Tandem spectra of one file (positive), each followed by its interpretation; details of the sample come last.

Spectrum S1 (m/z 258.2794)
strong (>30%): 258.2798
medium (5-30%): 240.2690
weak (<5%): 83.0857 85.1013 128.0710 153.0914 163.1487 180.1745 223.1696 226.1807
Best ion formula, uncertain: C16H36NO+. Eluted at 582 s.

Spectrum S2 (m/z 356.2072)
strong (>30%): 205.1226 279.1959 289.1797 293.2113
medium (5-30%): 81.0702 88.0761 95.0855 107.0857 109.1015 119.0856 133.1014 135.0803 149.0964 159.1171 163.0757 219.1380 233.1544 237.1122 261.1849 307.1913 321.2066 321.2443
Best ion formula, uncertain: C18H30NO6+. Another ion of the same compound would help confirm this. Confidence 0.70. Eluted at 592 s.
Fragment ions: 81.0702 C6H9+; 88.0761 C4H10NO+; 95.0855 C7H11+; 107.0857 C8H11+; 109.1015 C8H13+; 119.0856 C9H11+; 133.1014 C10H13+; 135.0803 C9H11O+; 149.0964 C10H13O+; 159.1171 C12H15+; 163.0757 C10H11O2+; 205.1226 C13H17O2+; 219.1380 C14H19O2+; 233.1544 C15H21O2+; 237.1122 C13H17O4+; 261.1849 C17H25O2+; 279.1959 C17H27O3+

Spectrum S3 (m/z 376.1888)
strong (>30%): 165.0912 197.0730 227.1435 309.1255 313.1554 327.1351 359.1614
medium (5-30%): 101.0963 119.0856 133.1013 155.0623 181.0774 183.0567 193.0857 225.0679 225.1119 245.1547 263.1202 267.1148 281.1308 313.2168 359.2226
C22H27NNaO3+; most likely C22H27NO3 as [M+Na]+. No structure assigned. Another ion of the same compound would help confirm this. Confidence 0.71. Eluted at 613 s.
Fragment ions: 101.0963 C6H13O+; 119.0856 C9H11+; 133.1013 C10H13+; 165.0912 C10H13O2+; 193.0857 C11H13O3+; 225.1119 C13H16NNaO+•; 227.1435 C16H19O+; 245.1547 C16H21O2+; 359.1614 C22H24NaO3+

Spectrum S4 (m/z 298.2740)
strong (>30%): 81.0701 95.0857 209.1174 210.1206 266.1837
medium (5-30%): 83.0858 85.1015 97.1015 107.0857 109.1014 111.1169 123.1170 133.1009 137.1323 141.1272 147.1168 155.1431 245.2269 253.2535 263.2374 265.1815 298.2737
Composition C18H36NO2+; not identified further. Eluted at 622 s.

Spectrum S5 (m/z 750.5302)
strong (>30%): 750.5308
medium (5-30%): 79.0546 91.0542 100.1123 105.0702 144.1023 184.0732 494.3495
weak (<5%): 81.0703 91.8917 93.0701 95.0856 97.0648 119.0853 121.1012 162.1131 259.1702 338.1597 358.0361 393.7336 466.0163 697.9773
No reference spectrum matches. Ranked ion formulas (unconfirmed): C46H72NO7+, score 0.50. Small ions: 162.1131 C7H16NO3+, 144.1023 C7H14NO2+, 121.1012 C9H13+, 119.0853 C9H11+, 105.0702 C8H9+, 100.1123 C6H14N+, 97.0648 C6H9O+, 95.0856 C7H11+, 93.0701 C7H9+, 91.0542 C7H7+, 81.0703 C6H9+, 79.0546 C6H7+. Often a marker: 91.0542 (benzyl or tropylium); isomers are possible. Eluted at 627 s.

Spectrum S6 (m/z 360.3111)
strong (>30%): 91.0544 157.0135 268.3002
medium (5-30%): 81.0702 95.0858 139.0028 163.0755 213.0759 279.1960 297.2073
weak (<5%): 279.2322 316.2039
Best ion formula, uncertain: C20H42NO4+. Confidence 0.63. Eluted at 635 s.
Fragment ions: 81.0702 C6H9+; 91.0544 C7H7+; 95.0858 C7H11+; 268.3002 C18H38N+; 279.2322 C18H31O2+

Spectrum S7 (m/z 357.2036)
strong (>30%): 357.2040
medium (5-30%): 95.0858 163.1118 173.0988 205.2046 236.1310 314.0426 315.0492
Composition C20H30NaO4+; not identified further. Another ion of the same compound would help confirm this. Eluted at 645 s.

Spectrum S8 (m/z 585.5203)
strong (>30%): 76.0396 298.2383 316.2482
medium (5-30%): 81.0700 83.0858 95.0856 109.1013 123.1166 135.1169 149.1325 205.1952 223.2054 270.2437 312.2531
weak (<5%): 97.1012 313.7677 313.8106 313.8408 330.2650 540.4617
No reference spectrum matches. Ranked ion formulas (unconfirmed): C34H69N2O5+, score 0.75. Under C34H69N2O5+: peaks explained: 540.4617 C32H62NO5+, 330.2650 C18H36NO4+, 316.2482 C17H34NO4+, 312.2531 C18H34NO3+, 298.2383 C17H32NO3+, 270.2437 C16H32NO2+, 223.2054 C15H27O+, 205.1952 C15H25+, 149.1325 C11H17+, 135.1169 C10H15+, 123.1166 C9H15+, 109.1013 C8H13+, 97.1012 C7H13+, 95.0856 C7H11+, 83.0858 C6H11+, 81.0700 C6H9+, 76.0396 C2H6NO2+. Eluted at 686 s.

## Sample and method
Source given for the study: Ocean Environmental Samples
Mass spectrometer: Q Exactive
Study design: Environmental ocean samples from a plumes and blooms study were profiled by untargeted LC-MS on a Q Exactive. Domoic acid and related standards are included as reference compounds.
Method: Q Exactive LC-MS
Dataset: 220420 PlumesBlooms EnvMetabOrbi
